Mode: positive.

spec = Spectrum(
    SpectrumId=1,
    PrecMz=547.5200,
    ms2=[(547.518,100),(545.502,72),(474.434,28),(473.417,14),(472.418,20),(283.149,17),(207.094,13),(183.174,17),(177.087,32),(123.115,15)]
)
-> Best ion formula, uncertain: C35H67N2O2+. A better scan would help confirm this. Retention 476 s.

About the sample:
Species: Homo sapiens
Instrument: maXis
Study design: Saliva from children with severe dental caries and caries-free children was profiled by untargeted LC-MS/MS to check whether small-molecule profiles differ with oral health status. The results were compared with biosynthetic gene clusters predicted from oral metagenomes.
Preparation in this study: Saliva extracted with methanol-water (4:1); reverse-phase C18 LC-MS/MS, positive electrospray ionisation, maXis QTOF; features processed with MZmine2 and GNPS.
Method: C18 reverse phase, ESI positive, maXis
Extract: methanol-water (4:1)
Dentition stage: Primary
Material: saliva
Clinical group: severe dental caries
Study: Children Saliva
MassIVE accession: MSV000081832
